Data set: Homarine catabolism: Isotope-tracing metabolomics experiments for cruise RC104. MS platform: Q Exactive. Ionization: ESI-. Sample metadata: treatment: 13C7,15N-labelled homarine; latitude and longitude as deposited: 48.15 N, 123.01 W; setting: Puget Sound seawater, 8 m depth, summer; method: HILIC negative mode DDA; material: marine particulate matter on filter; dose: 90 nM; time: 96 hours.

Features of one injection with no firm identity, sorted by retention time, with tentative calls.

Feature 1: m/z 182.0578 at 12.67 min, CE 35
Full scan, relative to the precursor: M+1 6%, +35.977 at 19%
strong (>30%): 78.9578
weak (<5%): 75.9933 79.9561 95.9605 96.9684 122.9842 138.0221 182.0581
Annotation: Reads as inorganic or metal-containing ion. Confidence 0.80.

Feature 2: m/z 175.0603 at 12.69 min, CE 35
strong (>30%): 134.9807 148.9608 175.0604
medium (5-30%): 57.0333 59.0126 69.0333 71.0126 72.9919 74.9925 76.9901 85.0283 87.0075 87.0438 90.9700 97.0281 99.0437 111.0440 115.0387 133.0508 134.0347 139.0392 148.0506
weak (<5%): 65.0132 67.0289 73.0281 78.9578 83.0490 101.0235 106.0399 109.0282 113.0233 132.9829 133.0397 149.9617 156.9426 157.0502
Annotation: Best ion formula, uncertain: C7H11O5-. The call may need more than this one scan. Much of the strong signal is not assigned to this ion. The spectrum may be mixed.

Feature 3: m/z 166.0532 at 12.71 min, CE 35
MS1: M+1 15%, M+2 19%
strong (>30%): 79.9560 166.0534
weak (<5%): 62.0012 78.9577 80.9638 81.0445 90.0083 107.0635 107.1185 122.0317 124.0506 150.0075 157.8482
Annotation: Candidate ion formulas, none certain: C5H12NO3S- (score 0.49, explains 44%). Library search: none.

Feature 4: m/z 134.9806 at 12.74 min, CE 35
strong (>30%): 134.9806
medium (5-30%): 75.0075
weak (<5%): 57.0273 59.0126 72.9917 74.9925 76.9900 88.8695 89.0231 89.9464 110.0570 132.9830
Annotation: No confident formula. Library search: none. The spectrum may be mixed.

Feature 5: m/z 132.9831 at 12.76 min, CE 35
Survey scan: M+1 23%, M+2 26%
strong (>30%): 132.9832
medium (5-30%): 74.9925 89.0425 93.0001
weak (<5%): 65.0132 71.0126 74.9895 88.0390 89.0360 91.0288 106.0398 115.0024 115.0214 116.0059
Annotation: Fragments with one fitting formula: 71.0126 C3H3O2-. No confident formula. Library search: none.

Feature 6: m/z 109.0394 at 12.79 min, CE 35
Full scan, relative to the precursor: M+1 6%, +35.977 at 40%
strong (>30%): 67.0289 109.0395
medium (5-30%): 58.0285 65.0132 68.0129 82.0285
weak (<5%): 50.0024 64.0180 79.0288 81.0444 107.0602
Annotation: Losses from the precursor: HCN to 82.0285, C2H2O to 67.0289. Fragments with one fitting formula: 82.0285 C4H4NO-, 68.0129 C3H2NO-, 67.0289 C3H3N2-. No confident formula. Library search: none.

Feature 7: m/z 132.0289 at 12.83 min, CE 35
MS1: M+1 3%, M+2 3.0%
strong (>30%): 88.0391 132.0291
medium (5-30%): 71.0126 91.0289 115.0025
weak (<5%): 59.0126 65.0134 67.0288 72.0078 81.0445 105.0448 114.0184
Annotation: Losses from the precursor: NH3 to 115.0025, CO2 to 88.0391. Fragments with one fitting formula: 115.0025 C4H3O4-, 88.0391 C3H6NO2-, 71.0126 C3H3O2-. No confident formula. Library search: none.

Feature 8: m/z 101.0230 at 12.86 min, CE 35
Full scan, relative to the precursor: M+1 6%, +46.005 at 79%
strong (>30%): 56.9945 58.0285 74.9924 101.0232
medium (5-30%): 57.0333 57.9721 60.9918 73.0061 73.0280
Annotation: Losses from the precursor: CO to 73.0280, CO2 to 57.0333. Assigned ions: 73.0280 C3H5O2-, 60.9918 CHO3-, 57.0333 C3H5O-. Ion C4H5O3-, likely [M-H]- of C4H6O3; structure open.

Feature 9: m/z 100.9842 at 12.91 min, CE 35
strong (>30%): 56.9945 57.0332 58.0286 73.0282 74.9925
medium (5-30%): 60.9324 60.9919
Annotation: Losses from the precursor: CO2 to 56.9945. No confident formula. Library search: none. The spectrum may be mixed.

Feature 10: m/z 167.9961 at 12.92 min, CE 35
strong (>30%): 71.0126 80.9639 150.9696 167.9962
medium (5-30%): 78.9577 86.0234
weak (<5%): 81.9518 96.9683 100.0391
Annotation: Fragments: 150.9696 C3H3O5S-, 86.0234 C3H4NO2-, 80.9639 HO3S-, 71.0126 C3H3O2-. [M-H]- of C3H7NO5S, probably cysteic acid, NC(CS(=O)(=O)O)C(=O)O. Likely class: Carboxylic acids and derivatives. Confidence 0.80.
Structure candidates for C3H7NO5S [M-H]-, most likely first: cysteic acid, NC(CS(=O)(=O)O)C(=O)O 0.80 | something else 0.20

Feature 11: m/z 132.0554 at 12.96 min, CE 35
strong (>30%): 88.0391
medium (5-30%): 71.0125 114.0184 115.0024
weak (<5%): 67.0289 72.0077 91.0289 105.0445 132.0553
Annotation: No confident formula. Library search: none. The spectrum may be mixed.

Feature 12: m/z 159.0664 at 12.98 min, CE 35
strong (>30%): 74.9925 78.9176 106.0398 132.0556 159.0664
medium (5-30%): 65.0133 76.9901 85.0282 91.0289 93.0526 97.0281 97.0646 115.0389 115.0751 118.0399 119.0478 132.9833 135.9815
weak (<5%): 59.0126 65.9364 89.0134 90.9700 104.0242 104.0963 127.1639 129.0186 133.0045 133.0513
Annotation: Best ion formula, uncertain: C8H7N4-. Possibly formed in the source.

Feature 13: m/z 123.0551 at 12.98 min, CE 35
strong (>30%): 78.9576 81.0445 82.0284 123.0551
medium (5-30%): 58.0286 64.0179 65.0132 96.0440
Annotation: Losses from the precursor: HCN to 96.0440, C2H2O to 81.0445. Fragments with one fitting formula: 82.0284 C4H4NO-, 81.0445 C4H5N2-, 64.0179 C4H2N-. No confident formula. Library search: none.

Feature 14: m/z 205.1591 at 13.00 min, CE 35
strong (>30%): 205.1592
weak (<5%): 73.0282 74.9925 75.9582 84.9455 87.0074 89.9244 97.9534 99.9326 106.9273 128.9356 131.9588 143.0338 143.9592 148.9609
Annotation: No confident formula. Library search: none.

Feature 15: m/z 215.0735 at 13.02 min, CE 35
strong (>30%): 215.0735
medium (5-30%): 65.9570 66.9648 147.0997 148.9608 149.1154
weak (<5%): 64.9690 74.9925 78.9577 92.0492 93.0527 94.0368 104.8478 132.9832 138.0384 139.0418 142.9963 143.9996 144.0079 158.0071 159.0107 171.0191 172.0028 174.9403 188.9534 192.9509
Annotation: No confident formula. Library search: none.

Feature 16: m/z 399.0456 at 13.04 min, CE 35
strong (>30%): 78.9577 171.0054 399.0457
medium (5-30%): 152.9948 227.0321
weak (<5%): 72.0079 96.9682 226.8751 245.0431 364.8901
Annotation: Assigned ions: 171.0054 C3H8O6P-, 152.9948 C3H6O5P-, 96.9682 H2O4P-, 78.9577 O3P-. [M-H]- of C9H22O13P2; best candidate, uncertain: bis(glycerophospho)glycerol, O=P(O)(OCC(O)CO)OCC(O)COP(=O)(O)OCC(O)CO. Confidence 0.68.
Structure candidates for C9H22O13P2 [M-H]-, most likely first: bis(glycerophospho)glycerol, O=P(O)(OCC(O)CO)OCC(O)COP(=O)(O)OCC(O)CO 0.68 | O=P(O)(OCC(O)CO)OP(=O)(OCC(O)CO)OCC(O)CO 0.06 | something else 0.26
